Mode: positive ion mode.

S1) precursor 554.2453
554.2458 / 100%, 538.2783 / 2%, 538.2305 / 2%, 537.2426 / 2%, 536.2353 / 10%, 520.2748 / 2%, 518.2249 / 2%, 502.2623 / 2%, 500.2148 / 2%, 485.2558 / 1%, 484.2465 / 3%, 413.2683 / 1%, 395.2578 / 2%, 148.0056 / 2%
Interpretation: Losses from the precursor: H2O to 536.2353, 2 H2O to 518.2249, 3 H2O to 500.2148. No formula scored well. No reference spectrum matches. Retention 296 s.

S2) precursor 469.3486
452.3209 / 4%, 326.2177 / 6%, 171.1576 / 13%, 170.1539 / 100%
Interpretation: By mass alone: 170.1539 C10H20NO+. Candidate ion formulas, none certain: C22H49N2O8+, score 0.27. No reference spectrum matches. Retention 309 s.

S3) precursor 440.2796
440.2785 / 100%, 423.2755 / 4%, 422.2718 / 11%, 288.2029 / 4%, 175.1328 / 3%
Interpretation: Tentative composition C27H38NO4+. Retention 295 s.

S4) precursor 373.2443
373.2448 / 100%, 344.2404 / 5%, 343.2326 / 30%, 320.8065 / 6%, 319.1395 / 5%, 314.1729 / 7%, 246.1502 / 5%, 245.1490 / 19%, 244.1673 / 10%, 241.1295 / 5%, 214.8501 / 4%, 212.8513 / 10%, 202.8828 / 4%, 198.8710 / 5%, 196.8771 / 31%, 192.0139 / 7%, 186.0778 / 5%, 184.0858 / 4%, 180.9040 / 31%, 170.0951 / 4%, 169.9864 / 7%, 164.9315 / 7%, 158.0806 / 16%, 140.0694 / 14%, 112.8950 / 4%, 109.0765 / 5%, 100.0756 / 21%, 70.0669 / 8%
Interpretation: By mass alone: 109.0765 C6H9N2+, 100.0756 C5H10NO+. No formula scored well. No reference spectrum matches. Retention 14 s.

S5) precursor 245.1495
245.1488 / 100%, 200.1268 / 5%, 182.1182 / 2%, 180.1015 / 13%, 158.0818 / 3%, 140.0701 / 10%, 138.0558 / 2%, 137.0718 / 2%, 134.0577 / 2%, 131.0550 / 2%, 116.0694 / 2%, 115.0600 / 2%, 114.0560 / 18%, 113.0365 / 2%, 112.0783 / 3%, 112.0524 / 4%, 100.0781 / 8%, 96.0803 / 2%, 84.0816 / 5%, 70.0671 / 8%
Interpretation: Tentative composition C11H21N2O4+. This spectrum alone may not be enough to confirm it. Retention 23 s.
Assigned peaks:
245.1488: precursor
182.1182: C10H16NO2+ loss of CH5NO2
180.1015: C10H14NO2+ loss of CH7NO2
158.0818: C7H12NO3+ loss of C4H9NO
140.0701: C7H10NO2+
114.0560: C5H8NO2+
96.0803: C6H10N+
84.0816: C5H10N+

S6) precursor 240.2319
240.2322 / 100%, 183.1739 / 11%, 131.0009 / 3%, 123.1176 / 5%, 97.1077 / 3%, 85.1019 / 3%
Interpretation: Tentative composition C15H30NO+. Retention 342 s.
Assigned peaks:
240.2322: precursor
183.1739: C12H23O+ loss of C3H7N
123.1176: C9H15+
85.1019: C6H13+

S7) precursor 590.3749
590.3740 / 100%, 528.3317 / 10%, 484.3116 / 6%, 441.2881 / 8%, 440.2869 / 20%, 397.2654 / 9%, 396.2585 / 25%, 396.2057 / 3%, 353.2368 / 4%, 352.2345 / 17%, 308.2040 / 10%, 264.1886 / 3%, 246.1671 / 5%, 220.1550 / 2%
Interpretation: Tentative composition C26H56NO13+. Retention 201 s.
Assigned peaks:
590.3740: precursor
484.3116: C22H46NO10+
440.2869: C20H42NO9+
396.2585: C18H38NO8+
352.2345: C16H34NO7+
220.1550: C10H22NO4+
Chance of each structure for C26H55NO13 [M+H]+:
OCCOCCOCCOCCOCCOCCNCCOCCOCCOCCOCCOCCOCCO (0.15)
OCCOCCOCCOCCOCCN(CCOCCOCCOCCO)CCOCCOCCOCCO (in silico) (0.09)
none of these (0.76)

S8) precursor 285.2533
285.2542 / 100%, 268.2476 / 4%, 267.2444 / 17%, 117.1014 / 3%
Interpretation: Ion formula C16H33N2O2+; adduct and structure open. Retention 298 s.

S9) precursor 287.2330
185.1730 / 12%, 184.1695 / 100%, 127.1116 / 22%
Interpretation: Likely carboxymethyl-dimethyl-[3-(octanoylamino)propyl]azanium, CCCCCCCC(=O)NCCC[N+](C)(C)CC(=O)[O-] (C15H30N2O3, [M+H]+). Retention 251 s.
Assigned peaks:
184.1695: C11H22NO+ (*CCCNC(=O)CCCCCCC)
127.1116: C8H15O+ (*C(=O)CCCCCCC)
Chance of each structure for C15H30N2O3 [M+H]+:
carboxymethyl-dimethyl-[3-(octanoylamino)propyl]azanium, CCCCCCCC(=O)NCCC[N+](C)(C)CC(=O)[O-] (0.82)
none of these (0.18)

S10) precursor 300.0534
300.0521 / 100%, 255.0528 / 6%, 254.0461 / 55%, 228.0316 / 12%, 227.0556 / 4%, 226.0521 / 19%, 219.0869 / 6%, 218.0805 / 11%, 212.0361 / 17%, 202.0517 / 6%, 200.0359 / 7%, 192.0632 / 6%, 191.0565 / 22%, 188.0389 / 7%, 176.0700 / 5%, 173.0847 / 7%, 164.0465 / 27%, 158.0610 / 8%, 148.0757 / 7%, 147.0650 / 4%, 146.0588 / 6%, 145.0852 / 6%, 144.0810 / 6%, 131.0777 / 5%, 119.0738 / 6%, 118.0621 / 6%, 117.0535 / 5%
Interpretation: Losses from the precursor: C2H2O3 to 226.0521. By mass alone: 144.0810 C10H10N+. No formula scored well. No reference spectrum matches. Retention 220 s.

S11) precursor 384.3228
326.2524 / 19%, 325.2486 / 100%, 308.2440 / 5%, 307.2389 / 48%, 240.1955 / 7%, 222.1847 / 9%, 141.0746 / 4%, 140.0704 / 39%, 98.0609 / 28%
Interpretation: Losses from the precursor: C3H9N to 325.2486. By mass alone: 140.0704 C7H10NO2+. Candidate ion formulas, none certain: C21H42N3O3+, score 0.21. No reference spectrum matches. Retention 287 s.

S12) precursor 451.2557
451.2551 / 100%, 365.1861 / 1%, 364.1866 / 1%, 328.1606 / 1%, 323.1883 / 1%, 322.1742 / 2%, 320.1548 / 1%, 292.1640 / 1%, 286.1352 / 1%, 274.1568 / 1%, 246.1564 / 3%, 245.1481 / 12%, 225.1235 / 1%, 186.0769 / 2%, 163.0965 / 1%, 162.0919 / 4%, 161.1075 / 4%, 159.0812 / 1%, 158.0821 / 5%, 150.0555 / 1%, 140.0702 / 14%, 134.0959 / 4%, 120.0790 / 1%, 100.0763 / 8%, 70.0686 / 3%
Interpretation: By mass alone: 161.1075 C10H13N2+, 100.0763 C5H10NO+. No formula scored well. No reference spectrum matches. Retention 205 s.

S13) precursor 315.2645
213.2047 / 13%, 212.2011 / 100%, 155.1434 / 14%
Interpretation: [M+H]+ of C17H34N2O3; best candidate, uncertain: 2-[3-(decanoylamino)propyl-dimethylazaniumyl]acetate, CCCCCCCCCC(=O)NCCC[N+](C)(C)CC(=O)[O-]. Retention 300 s.
Assigned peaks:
212.2011: C13H26NO+
155.1434: C10H19O+
Chance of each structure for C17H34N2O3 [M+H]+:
2-[3-(decanoylamino)propyl-dimethylazaniumyl]acetate, CCCCCCCCCC(=O)NCCC[N+](C)(C)CC(=O)[O-] (0.54)
none of these (0.46)

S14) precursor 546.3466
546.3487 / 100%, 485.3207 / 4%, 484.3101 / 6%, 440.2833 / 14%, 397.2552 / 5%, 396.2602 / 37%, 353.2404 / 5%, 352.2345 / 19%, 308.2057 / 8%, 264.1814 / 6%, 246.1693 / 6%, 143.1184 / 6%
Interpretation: C24H52NO12+; most likely C24H51NO12 as [M+H]+. No structure assigned. Retention 193 s.
Assigned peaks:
546.3487: precursor
396.2602: C18H38NO8+
352.2345: C16H34NO7+
264.1814: C12H26NO5+
246.1693: C12H24NO4+
Chance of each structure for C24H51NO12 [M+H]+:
OCCOCCOCCOCCN(CCOCCOCCOCCO)CCOCCOCCOCCO (0.10)
none of these (0.90)

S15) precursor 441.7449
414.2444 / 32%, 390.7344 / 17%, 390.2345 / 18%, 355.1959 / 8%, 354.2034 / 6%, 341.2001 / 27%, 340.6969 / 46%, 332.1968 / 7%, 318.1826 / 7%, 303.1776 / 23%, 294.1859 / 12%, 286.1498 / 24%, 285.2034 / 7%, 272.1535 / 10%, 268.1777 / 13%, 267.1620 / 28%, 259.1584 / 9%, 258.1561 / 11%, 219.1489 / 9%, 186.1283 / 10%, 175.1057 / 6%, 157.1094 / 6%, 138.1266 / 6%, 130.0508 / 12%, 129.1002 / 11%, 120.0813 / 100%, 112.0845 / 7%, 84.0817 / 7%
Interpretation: By mass alone: 120.0813 C8H10N+. Possible markers: 120.0813 (phenylalanine immonium). No formula scored well. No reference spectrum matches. Retention 224 s.

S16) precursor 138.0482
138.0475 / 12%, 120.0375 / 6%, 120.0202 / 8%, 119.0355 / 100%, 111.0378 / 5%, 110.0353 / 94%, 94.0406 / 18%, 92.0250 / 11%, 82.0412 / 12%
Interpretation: No formula scored well. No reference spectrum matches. Retention 21 s.

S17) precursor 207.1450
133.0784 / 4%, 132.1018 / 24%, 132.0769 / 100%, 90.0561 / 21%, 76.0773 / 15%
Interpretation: By mass alone: 132.1018 C6H14NO2+. Candidate ion formulas, none certain: C7H19N4O3+, score 0.19. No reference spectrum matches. Retention 17 s.

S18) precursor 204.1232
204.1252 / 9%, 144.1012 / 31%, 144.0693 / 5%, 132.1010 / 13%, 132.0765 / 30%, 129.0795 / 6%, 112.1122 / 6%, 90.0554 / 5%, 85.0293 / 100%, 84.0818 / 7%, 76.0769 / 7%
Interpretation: Ion formula C9H18NO4+; adduct and structure open. A better scan would help confirm this. Retention 20 s.
Assigned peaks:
204.1252: precursor
144.1012: C7H14NO2+ loss of C2H4O2
112.1122: C7H14N+ loss of C2H4O4
90.0554: C3H8NO2+
85.0293: C4H5O2+
84.0818: C5H10N+

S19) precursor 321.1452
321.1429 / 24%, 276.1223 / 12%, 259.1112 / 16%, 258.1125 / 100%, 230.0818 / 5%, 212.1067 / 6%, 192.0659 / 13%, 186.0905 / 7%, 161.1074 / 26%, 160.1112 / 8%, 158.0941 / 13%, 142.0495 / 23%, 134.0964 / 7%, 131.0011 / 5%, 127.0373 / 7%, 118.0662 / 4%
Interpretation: By mass alone: 161.1074 C10H13N2+, 142.0495 C6H8NO3+, 134.0964 C9H12N+. Candidate ion formulas, none certain: C16H21N2O5+, score 0.20. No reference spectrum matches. Retention 228 s.

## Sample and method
Source given for the study: food metagenome
Instrument: maXis
Preparation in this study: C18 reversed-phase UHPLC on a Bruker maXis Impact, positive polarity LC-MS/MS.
Method: maXis Impact C18 RP-UHPLC positive mode
Setting: food
Material: fish
Dataset: GFOP CMI workshop test data
Keywords: CMI workshop
Repository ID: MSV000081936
